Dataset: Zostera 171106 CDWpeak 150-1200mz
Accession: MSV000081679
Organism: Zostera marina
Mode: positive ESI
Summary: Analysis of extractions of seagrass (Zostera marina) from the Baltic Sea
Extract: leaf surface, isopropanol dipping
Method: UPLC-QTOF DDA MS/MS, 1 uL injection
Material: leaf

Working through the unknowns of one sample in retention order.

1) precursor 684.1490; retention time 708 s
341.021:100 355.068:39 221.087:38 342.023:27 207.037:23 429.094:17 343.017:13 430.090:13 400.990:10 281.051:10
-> Reads as siloxane background ion.

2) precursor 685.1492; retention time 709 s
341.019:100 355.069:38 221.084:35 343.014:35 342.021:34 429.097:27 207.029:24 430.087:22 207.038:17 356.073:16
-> Reads as siloxane background ion.

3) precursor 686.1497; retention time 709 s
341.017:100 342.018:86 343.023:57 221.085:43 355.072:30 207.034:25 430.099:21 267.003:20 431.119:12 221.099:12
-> Reads as siloxane background ion.

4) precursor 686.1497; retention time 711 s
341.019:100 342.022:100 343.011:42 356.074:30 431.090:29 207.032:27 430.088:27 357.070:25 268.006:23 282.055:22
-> Reads as siloxane background ion. This scan alone may not settle the call.

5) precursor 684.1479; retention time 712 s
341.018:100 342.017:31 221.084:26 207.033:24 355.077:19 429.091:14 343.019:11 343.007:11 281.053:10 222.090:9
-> Reads as siloxane background ion.

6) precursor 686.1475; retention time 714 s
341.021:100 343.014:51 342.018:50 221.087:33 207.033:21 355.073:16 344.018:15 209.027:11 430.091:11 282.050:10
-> Reads as siloxane background ion. This scan alone may not settle the call.

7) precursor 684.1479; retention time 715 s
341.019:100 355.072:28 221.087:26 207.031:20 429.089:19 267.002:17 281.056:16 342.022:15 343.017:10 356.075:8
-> Reads as siloxane background ion.

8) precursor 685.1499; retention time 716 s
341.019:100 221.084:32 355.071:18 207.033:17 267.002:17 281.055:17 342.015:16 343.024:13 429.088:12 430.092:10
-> Reads as siloxane background ion.

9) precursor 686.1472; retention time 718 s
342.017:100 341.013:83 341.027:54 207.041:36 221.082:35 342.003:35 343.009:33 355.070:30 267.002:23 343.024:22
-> Reads as siloxane background ion. This scan alone may not settle the call.

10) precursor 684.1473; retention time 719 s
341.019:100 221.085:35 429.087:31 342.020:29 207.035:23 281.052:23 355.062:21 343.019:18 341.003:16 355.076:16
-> Reads as siloxane background ion.
